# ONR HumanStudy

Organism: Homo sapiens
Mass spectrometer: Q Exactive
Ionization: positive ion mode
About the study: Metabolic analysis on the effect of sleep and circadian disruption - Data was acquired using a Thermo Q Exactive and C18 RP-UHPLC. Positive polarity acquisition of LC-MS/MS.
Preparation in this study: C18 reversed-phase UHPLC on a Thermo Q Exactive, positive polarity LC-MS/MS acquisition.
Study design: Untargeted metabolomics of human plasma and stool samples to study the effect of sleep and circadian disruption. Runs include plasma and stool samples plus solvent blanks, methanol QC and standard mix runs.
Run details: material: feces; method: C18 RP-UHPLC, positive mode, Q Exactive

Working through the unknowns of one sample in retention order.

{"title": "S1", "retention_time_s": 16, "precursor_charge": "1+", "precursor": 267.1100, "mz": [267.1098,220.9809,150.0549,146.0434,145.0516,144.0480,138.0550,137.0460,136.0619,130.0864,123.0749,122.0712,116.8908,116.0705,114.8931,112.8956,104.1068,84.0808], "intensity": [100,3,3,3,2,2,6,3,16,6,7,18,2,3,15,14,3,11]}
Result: Fragments with one fitting formula: 116.0705 C5H10NO2+, 104.1068 C5H14NO+, 84.0808 C5H10N+. Often a marker: 104.1068 (choline), 84.0808 (lysine or pipecolate immonium); isomers are possible. No formula scored well. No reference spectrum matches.

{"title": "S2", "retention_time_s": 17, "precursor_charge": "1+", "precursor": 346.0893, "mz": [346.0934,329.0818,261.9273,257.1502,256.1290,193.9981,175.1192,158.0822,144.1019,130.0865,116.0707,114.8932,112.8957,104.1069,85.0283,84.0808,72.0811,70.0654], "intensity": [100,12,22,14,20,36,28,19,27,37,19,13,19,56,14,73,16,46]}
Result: Fragments with one fitting formula: 130.0865 C6H12NO2+, 116.0707 C5H10NO2+, 104.1069 C5H14NO+, 85.0283 C4H5O2+, 84.0808 C5H10N+, 72.0811 C4H10N+, 70.0654 C4H8N+. Often a marker: 104.1069 (choline), 84.0808 (lysine or pipecolate immonium), 70.0654 (proline immonium); isomers are possible. No formula scored well. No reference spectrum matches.

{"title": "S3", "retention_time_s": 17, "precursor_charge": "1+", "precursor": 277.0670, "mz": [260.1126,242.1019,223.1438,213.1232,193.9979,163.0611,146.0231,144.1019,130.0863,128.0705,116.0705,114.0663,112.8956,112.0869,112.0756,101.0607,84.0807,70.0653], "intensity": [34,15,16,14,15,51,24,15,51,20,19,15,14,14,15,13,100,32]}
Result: Fragments with one fitting formula: 116.0705 C5H10NO2+, 70.0653 C4H8N+. Often a marker: 70.0653 (proline immonium); isomers are possible. Candidate ion formulas, none certain: C10H17N2O3S2+ (score 0.15, explains 66%). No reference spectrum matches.

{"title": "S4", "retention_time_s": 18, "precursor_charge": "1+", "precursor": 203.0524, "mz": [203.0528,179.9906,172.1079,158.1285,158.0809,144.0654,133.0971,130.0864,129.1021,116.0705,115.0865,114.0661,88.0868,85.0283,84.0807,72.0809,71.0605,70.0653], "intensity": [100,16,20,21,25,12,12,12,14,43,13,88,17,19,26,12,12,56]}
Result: Fragments with one fitting formula: 71.0605 C3H7N2+. No formula scored well. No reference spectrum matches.

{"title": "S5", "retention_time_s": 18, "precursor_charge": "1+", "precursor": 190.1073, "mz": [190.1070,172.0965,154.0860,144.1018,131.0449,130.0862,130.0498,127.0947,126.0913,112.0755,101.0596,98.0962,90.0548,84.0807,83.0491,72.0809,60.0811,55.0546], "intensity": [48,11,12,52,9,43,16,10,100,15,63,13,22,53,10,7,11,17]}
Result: The ion is C8H16NO4+. Class: Carboxylic acids and derivatives. A better scan would help confirm this. Estimated probability 0.95.
Peaks:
  190.1070: precursor
  172.0965: C8H14NO3+ loss of H2O
  154.0860: C8H12NO2+ loss of 2 H2O
  144.1018: C7H14NO2+ loss of CH2O2
  130.0862: C6H12NO2+ loss of C2H4O2
  130.0498: C5H8NO3+ loss of C3H8O
  126.0913: C7H12NO+ loss of CH2O2 + H2O
  112.0755: C6H10NO+ loss of C2H6O3
  101.0596: C5H9O2+ loss of C3H7NO2
  98.0962: C6H12N+ loss of C2H4O4
  90.0548: C3H8NO2+
  84.0807: C5H10N+
  83.0491: C5H7O+
  72.0809: C4H10N+
  60.0811: C3H10N+
  55.0546: C4H7+

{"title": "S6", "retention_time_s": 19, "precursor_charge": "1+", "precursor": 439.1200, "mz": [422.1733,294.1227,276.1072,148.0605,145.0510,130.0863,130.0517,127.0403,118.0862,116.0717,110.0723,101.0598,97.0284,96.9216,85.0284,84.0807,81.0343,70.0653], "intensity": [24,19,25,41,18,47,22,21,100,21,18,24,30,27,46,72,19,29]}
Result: Fragments with one fitting formula: 118.0862 C5H12NO2+, 85.0284 C4H5O2+, 84.0807 C5H10N+, 81.0343 C5H5O+, 70.0653 C4H8N+. Often a marker: 84.0807 (lysine or pipecolate immonium), 70.0653 (proline immonium); isomers are possible. No formula scored well. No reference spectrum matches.

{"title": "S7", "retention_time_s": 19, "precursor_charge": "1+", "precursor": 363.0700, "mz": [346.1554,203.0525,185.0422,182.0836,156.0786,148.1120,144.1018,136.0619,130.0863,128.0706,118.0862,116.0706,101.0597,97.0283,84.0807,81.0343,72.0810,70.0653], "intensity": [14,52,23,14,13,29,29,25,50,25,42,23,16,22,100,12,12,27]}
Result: Fragments with one fitting formula: 148.1120 C10H14N+, 118.0862 C5H12NO2+, 116.0706 C5H10NO2+, 84.0807 C5H10N+, 81.0343 C5H5O+, 72.0810 C4H10N+, 70.0653 C4H8N+. Often a marker: 84.0807 (lysine or pipecolate immonium), 70.0653 (proline immonium); isomers are possible. Candidate ion formulas, none certain: C11H16N4O8P+ (score 0.24, explains 88%). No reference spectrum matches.

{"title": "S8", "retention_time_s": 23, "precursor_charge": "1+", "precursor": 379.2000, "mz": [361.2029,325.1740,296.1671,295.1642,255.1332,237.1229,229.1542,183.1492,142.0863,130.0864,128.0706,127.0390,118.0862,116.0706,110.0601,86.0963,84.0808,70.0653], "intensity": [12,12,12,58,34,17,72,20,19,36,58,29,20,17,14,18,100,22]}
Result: Fragments with one fitting formula: 118.0862 C5H12NO2+, 116.0706 C5H10NO2+, 86.0963 C5H12N+, 84.0808 C5H10N+, 70.0653 C4H8N+. Often a marker: 86.0963 (leucine or isoleucine immonium), 84.0808 (lysine or pipecolate immonium), 70.0653 (proline immonium); isomers are possible. No formula scored well. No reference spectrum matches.

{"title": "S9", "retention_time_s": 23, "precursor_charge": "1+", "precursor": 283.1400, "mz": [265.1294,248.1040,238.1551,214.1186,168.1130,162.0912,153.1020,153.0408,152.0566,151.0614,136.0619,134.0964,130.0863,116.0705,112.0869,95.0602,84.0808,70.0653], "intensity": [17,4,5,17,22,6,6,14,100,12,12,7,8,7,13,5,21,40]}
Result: Best ion formula, uncertain: C12H19N4O4+. Estimated probability 0.57.
Peaks:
  265.1294: C12H17N4O3+ loss of H2O
  248.1040: C12H14N3O3+ loss of H2O + NH3
  214.1186: C9H16N3O3+ loss of C3H3NO
  168.1130: C8H14N3O+
  162.0912: C10H12NO+
  153.1020: C8H13N2O+
  153.0408: C5H5N4O2+
  151.0614: C6H7N4O+
  134.0964: C9H12N+
  130.0863: C6H12NO2+
  116.0705: C5H10NO2+
  112.0869: C5H10N3+
  95.0602: C5H7N2+
  84.0808: C5H10N+
  70.0653: C4H8N+

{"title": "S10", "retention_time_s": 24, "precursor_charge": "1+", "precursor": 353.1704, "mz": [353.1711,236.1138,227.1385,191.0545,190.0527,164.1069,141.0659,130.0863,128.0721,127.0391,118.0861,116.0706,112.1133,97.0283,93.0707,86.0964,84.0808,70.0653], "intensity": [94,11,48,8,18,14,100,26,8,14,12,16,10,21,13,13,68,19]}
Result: Candidate ion formulas, none certain: C17H25N2O6+ (score 0.65, explains 87%). The first would be C17H24N2O6 as [M+H]+. Assuming C17H25N2O6+: assigned ions: 236.1138 C9H18NO6+, 227.1385 C11H19N2O3+, 164.1069 C10H14NO+, 141.0659 C6H9N2O2+, 130.0863 C6H12NO2+, 127.0391 C6H7O3+, 118.0861 C5H12NO2+, 116.0706 C5H10NO2+, 97.0283 C5H5O2+, 93.0707 C7H9+, 86.0964 C5H12N+, 84.0808 C5H10N+, 70.0653 C4H8N+. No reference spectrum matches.

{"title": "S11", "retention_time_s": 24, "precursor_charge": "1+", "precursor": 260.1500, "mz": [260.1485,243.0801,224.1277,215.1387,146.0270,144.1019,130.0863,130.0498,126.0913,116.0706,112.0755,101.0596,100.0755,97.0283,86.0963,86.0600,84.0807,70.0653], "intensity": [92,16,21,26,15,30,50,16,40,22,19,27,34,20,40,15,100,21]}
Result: Likely formula C12H21NO5 ([M+H]+, ion C12H22NO5+). Estimated probability 0.79.
Peaks:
  260.1485: precursor
  224.1277: C12H18NO3+ loss of 2 H2O
  144.1019: C7H14NO2+
  130.0863: C6H12NO2+
  130.0498: C5H8NO3+
  126.0913: C7H12NO+
  116.0706: C5H10NO2+
  112.0755: C6H10NO+
  101.0596: C5H9O2+
  100.0755: C5H10NO+
  97.0283: C5H5O2+
  86.0963: C5H12N+
  86.0600: C4H8NO+
  84.0807: C5H10N+
  70.0653: C4H8N+

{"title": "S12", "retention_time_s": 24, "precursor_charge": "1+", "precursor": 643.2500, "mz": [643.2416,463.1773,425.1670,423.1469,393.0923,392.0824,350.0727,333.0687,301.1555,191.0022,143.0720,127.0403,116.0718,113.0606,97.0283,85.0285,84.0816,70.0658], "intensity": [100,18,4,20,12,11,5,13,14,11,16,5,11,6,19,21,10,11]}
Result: Fragments with one fitting formula: 113.0606 C6H9O2+, 85.0285 C4H5O2+, 84.0816 C5H10N+, 70.0658 C4H8N+. Often a marker: 84.0816 (lysine or pipecolate immonium), 70.0658 (proline immonium); isomers are possible. No formula scored well. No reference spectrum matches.

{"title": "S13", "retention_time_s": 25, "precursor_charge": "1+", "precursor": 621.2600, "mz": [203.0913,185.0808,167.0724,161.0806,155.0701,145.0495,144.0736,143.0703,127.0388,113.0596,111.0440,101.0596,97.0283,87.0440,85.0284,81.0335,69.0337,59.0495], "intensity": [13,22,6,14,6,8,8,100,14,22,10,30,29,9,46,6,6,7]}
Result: Likely formula C24H44O18 ([M+H]+, ion C24H45O18+). Estimated probability 0.77.
Peaks:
  203.0913: C9H15O5+
  185.0808: C9H13O4+
  161.0806: C7H13O4+
  155.0701: C8H11O3+
  145.0495: C6H9O4+
  143.0703: C7H11O3+
  127.0388: C6H7O3+
  113.0596: C6H9O2+
  111.0440: C6H7O2+
  101.0596: C5H9O2+
  97.0283: C5H5O2+
  87.0440: C4H7O2+
  85.0284: C4H5O2+
  81.0335: C5H5O+
  69.0337: C4H5O+
  59.0495: C3H7O+

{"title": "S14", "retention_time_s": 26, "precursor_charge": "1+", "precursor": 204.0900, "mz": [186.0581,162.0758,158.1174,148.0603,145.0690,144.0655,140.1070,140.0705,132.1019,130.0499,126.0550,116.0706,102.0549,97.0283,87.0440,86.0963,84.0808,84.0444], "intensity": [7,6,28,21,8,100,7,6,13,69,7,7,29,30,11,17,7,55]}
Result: Fragments with one fitting formula: 86.0963 C5H12N+, 84.0808 C5H10N+, 84.0444 C4H6NO+. Often a marker: 86.0963 (leucine or isoleucine immonium), 84.0444 (glutamate or glutamine fragment); isomers are possible. No formula scored well. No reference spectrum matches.

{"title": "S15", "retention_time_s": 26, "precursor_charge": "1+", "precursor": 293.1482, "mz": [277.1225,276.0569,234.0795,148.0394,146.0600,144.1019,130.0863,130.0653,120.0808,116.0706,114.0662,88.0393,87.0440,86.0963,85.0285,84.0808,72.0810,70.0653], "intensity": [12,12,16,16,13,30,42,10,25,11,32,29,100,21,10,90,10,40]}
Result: Fragments with one fitting formula: 130.0653 C9H8N+, 120.0808 C8H10N+, 116.0706 C5H10NO2+, 88.0393 C3H6NO2+, 87.0440 C4H7O2+, 86.0963 C5H12N+, 85.0285 C4H5O2+, 84.0808 C5H10N+, 72.0810 C4H10N+, 70.0653 C4H8N+. Often a marker: 120.0808 (phenylalanine immonium), 86.0963 (leucine or isoleucine immonium), 84.0808 (lysine or pipecolate immonium); isomers are possible. No formula scored well. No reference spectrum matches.

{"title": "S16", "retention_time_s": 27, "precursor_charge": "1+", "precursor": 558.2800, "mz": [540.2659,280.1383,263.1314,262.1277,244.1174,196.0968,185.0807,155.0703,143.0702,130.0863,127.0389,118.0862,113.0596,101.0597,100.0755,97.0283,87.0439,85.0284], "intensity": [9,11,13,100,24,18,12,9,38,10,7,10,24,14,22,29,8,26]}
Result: Candidate ion formulas, none certain: C27H45NO9P+ (score 0.53, explains 96%); C29H40N3O8+ (score 0.24, explains 96%). The first would be C27H44NO9P as [M+H]+. Assuming C27H45NO9P+: fragment formulas: 262.1277 C11H20NO6+, 244.1174 C11H18NO5+, 196.0968 C10H14NO3+, 185.0807 C9H13O4+, 155.0703 C8H11O3+, 143.0702 C7H11O3+, 130.0863 C6H12NO2+, 127.0389 C6H7O3+, 118.0862 C5H12NO2+, 113.0596 C6H9O2+, 101.0597 C5H9O2+, 100.0755 C5H10NO+, 97.0283 C5H5O2+, 87.0439 C4H7O2+, 85.0284 C4H5O2+. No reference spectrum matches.

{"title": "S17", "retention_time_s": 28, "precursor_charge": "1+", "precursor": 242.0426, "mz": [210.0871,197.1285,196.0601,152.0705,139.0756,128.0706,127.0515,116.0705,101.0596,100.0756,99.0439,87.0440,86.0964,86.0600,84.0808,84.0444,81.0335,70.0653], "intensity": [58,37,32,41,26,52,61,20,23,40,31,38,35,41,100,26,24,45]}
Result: Best ion formula, uncertain: C8H13KNO5+. This ion alone may not settle the call. Estimated probability 0.73.
Peaks:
  152.0705: C8H10NO2+ loss of H3KO3
  139.0756: C8H11O2+
  128.0706: C6H10NO2+
  127.0515: C5H12KO+
  116.0705: C5H10NO2+
  101.0596: C5H9O2+
  100.0756: C5H10NO+
  99.0439: C5H7O2+
  87.0440: C4H7O2+
  86.0964: C5H12N+
  86.0600: C4H8NO+
  84.0808: C5H10N+
  84.0444: C4H6NO+
  81.0335: C5H5O+
  70.0653: C4H8N+

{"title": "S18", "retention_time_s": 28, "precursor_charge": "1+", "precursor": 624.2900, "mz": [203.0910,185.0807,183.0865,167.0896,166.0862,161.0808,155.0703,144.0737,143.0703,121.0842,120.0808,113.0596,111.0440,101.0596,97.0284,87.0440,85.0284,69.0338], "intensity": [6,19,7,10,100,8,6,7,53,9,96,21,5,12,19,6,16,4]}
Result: Fragments with one fitting formula: 120.0808 C8H10N+, 87.0440 C4H7O2+, 85.0284 C4H5O2+. Often a marker: 120.0808 (phenylalanine immonium); isomers are possible. No formula scored well. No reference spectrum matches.

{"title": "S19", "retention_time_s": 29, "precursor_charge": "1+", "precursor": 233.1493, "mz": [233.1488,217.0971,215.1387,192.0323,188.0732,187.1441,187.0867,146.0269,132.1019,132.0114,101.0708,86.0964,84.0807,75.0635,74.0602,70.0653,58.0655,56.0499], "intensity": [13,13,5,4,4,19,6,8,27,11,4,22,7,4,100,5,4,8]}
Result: Likely formula C10H20N2O4 ([M+H]+, ion C10H21N2O4+). Class: Carboxylic acids and derivatives. Estimated probability 0.95.
Peaks:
  233.1488: precursor
  215.1387: C10H19N2O3+ loss of H2O
  187.1441: C9H19N2O2+ loss of CH2O2
  132.1019: C6H14NO2+
  101.0708: C4H9N2O+
  86.0964: C5H12N+
  84.0807: C5H10N+
  74.0602: C3H8NO+
  70.0653: C4H8N+
  56.0499: C3H6N+
Structure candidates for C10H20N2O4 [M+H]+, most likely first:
  Threonylleucine, CC(C)CC(NC(=O)C(N)C(C)O)C(=O)O 30%
  Thr-Ile, CCC(C)C(NC(=O)C(N)C(C)O)C(=O)O 10%
  other 60%

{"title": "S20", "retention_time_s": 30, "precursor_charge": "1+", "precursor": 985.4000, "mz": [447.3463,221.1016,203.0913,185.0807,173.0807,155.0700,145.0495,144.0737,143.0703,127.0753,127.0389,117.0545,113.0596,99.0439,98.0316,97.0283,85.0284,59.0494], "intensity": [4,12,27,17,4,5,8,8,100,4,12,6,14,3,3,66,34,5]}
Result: Fragments with one fitting formula: 117.0545 C5H9O3+, 85.0284 C4H5O2+, 59.0494 C3H7O+. No formula scored well. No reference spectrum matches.

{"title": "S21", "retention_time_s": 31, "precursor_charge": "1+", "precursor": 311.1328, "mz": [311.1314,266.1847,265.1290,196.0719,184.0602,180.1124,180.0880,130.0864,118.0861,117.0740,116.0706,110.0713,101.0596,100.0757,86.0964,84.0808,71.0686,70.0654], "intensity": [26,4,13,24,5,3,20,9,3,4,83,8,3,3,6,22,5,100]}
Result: Fragments with one fitting formula: 116.0706 C5H10NO2+, 86.0964 C5H12N+, 84.0808 C5H10N+, 70.0654 C4H8N+. Often a marker: 84.0808 (lysine or pipecolate immonium), 70.0654 (proline immonium); isomers are possible. Candidate ion formulas, none certain: C13H19N4O5+ (score 0.17, explains 81%). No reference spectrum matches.

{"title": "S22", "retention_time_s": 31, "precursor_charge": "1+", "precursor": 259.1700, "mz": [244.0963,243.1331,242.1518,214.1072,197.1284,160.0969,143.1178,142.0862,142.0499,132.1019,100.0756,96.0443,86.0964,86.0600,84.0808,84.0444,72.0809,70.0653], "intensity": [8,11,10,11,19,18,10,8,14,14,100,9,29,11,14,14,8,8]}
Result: Fragments with one fitting formula: 86.0964 C5H12N+, 84.0808 C5H10N+, 72.0809 C4H10N+, 70.0653 C4H8N+. Often a marker: 86.0964 (leucine or isoleucine immonium); isomers are possible. No formula scored well. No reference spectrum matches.

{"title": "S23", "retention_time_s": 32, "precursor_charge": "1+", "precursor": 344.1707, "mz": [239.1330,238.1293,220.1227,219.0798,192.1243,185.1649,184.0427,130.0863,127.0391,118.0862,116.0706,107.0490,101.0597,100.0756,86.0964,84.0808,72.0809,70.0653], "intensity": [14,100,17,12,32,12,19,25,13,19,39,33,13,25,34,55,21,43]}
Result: Fragments with one fitting formula: 118.0862 C5H12NO2+, 116.0706 C5H10NO2+, 86.0964 C5H12N+, 84.0808 C5H10N+, 72.0809 C4H10N+, 70.0653 C4H8N+. Often a marker: 86.0964 (leucine or isoleucine immonium), 84.0808 (lysine or pipecolate immonium), 70.0653 (proline immonium); isomers are possible. No formula scored well. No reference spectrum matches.

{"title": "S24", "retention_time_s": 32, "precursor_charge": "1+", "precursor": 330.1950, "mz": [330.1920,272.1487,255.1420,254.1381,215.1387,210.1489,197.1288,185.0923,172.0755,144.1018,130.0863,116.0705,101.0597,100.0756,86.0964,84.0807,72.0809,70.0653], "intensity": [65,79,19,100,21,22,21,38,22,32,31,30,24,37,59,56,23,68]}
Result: Fragments with one fitting formula: 116.0705 C5H10NO2+, 86.0964 C5H12N+, 84.0807 C5H10N+, 72.0809 C4H10N+, 70.0653 C4H8N+. Often a marker: 86.0964 (leucine or isoleucine immonium), 84.0807 (lysine or pipecolate immonium), 70.0653 (proline immonium); isomers are possible. No formula scored well. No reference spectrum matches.

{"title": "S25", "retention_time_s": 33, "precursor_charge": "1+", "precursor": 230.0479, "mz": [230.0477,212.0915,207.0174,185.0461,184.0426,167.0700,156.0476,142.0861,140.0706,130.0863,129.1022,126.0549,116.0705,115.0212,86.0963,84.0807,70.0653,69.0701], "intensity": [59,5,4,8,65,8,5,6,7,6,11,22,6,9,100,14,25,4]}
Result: Best ion formula, uncertain: C9H12NO4S+. This spectrum alone may not be enough to confirm it. Estimated probability 0.83.
Peaks:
  230.0477: precursor
  184.0426: C8H10NO2S+ loss of CH2O2
  167.0700: C9H11O3+ loss of HNOS
  156.0476: C7H10NOS+ loss of C2H2O3
  142.0861: C7H12NO2+ loss of C2O2S
  140.0706: C7H10NO2+ loss of C2H2O2S
  130.0863: C6H12NO2+ loss of C3O2S
  126.0549: C6H8NO2+
  116.0705: C5H10NO2+
  115.0212: C5H7OS+
  84.0807: C5H10N+
  70.0653: C4H8N+
  69.0701: C5H9+
